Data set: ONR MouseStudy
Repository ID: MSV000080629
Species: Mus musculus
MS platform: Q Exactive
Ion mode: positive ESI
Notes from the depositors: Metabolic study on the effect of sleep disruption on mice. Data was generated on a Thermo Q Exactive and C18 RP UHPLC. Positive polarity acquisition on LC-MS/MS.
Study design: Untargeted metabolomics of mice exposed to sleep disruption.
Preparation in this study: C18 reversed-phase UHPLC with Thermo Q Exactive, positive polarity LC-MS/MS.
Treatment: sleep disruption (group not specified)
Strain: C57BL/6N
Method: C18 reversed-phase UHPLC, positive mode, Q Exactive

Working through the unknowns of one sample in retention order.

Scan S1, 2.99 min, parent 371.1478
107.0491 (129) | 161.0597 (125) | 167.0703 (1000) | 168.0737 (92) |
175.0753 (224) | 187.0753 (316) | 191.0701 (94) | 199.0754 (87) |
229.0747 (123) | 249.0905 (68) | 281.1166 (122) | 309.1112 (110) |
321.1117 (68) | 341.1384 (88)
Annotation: Ion formula probably C21H23O6+.
Peak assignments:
- 341.1384 = C20H21O5+
- 321.1117 = C20H17O4+
- 309.1112 = C19H17O4+
- 281.1166 = C18H17O3+
- 249.0905 = C17H13O2+
- 199.0754 = C13H11O2+
- 191.0701 = C11H11O3+
- 187.0753 = C12H11O2+
- 175.0753 = C11H11O2+
- 167.0703 = C9H11O3+
- 161.0597 = C10H9O2+
- 107.0491 = C7H7O+
Candidates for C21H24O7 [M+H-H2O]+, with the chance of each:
- Simulanol, COc1cc(C2Oc3c(OC)cc(C=CCO)cc3C2CO)cc(OC)c1O (20%)
- something else (80%)

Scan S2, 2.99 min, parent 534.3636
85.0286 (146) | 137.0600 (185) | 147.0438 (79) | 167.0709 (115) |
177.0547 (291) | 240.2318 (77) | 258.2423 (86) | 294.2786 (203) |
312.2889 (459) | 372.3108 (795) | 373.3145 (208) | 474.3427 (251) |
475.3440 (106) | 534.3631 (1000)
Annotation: Ion formula probably C27H52NO9+.
Peak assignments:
- 534.3631 = C27H52NO9+ precursor
- 474.3427 = C25H48NO7+
- 372.3108 = C21H42NO4+
- 312.2889 = C19H38NO2+
- 294.2786 = C19H36NO+
- 258.2423 = C15H32NO2+
- 240.2318 = C15H30NO+
- 177.0547 = C10H9O3+
- 167.0709 = C9H11O3+
- 147.0438 = C9H7O2+
- 85.0286 = C4H5O2+

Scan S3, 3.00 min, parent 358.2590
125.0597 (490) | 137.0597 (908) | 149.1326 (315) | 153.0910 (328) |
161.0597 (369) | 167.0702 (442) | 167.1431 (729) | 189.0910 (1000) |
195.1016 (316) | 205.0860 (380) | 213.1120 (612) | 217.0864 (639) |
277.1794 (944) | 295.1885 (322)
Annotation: Ion C19H36NO5+, likely [M+NH4]+ of C19H32O5; structure open.
Peak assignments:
- 277.1794 = C17H25O3+
- 213.1120 = C11H17O4+
- 195.1016 = C11H15O3+
- 189.0910 = C12H13O2+
- 167.1431 = C11H19O+
- 167.0702 = C9H11O3+
- 161.0597 = C10H9O2+
- 153.0910 = C9H13O2+
- 149.1326 = C11H17+
- 125.0597 = C7H9O2+

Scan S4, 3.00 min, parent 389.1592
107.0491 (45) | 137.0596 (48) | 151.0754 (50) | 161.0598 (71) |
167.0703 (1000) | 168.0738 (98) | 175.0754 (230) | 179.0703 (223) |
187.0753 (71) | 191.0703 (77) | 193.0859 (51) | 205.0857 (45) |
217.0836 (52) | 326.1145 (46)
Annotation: Ion C21H25O7+, likely [M+H]+ of C21H24O7; structure open.
Peak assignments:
- 205.0857 = C12H13O3+
- 193.0859 = C11H13O3+
- 191.0703 = C11H11O3+
- 187.0753 = C12H11O2+
- 179.0703 = C10H11O3+
- 175.0754 = C11H11O2+
- 167.0703 = C9H11O3+
- 161.0598 = C10H9O2+
- 151.0754 = C9H11O2+
- 107.0491 = C7H7O+
Candidates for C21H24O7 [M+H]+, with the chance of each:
- Simulanol, COc1cc(C2Oc3c(OC)cc(C=CCO)cc3C2CO)cc(OC)c1O (18%)
- Medioresil, COc1cc(C2OCC3C(c4cc(OC)c(O)c(OC)c4)OCC23)ccc1O (5%)
- something else (77%)

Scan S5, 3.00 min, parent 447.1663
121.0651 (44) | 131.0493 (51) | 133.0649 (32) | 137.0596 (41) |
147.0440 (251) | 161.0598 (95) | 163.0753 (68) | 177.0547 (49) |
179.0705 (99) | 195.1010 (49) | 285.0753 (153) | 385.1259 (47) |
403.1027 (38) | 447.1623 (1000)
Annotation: Small ions: 121.0651 C8H9O+. Formula candidates: C24H23N4O5+ (95% of fragment height).

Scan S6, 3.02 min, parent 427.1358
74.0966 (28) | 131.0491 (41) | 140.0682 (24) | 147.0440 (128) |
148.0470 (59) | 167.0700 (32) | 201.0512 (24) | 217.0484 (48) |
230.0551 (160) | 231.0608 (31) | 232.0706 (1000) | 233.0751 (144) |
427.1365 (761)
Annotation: Ion formula probably C21H24NaO8+.
Peak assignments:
- 427.1365 = C21H24NaO8+ precursor
- 232.0706 = C11H13NaO4+•
- 230.0551 = C11H11NaO4+•
- 147.0440 = C9H7O2+
- 131.0491 = C9H7O+
Candidates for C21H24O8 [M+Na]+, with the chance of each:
- Nitidanin, COc1cc(C2Oc3cc(C=CCO)cc(OC)c3OC2CO)cc(OC)c1O (10%)
- COc1cc(C(=O)C(CO)Oc2c(OC)cc(C=CCO)cc2OC)ccc1O (10%)
- something else (80%)

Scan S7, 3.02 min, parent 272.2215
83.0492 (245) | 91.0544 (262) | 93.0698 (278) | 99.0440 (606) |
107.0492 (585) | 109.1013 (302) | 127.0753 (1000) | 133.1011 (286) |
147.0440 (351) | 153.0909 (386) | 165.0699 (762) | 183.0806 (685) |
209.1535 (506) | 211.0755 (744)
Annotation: Ion C15H30NO3+, likely [M+NH4]+ of C15H26O3; structure open.
Peak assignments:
- 209.1535 = C13H21O2+
- 133.1011 = C10H13+
- 127.0753 = C7H11O2+
- 109.1013 = C8H13+
- 107.0492 = C7H7O+
- 99.0440 = C5H7O2+
- 93.0698 = C7H9+
- 91.0544 = C7H7+
- 83.0492 = C5H7O+

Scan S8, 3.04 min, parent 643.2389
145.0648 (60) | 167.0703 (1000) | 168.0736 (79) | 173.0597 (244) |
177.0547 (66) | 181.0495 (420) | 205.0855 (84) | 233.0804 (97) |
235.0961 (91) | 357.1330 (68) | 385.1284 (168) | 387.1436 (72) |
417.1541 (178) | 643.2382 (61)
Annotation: Ion C33H39O13+, likely [M+H]+ of C33H38O13; structure open. Class: Furanoid lignans.
Peak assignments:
- 643.2382 = C33H39O13+ precursor
- 417.1541 = C22H25O8+
- 387.1436 = C21H23O7+
- 385.1284 = C21H21O7+
- 357.1330 = C20H21O6+
- 235.0961 = C13H15O4+
- 233.0804 = C13H13O4+
- 205.0855 = C12H13O3+
- 181.0495 = C9H9O4+
- 177.0547 = C10H9O3+
- 173.0597 = C11H9O2+
- 167.0703 = C9H11O3+
- 145.0648 = C10H9O+
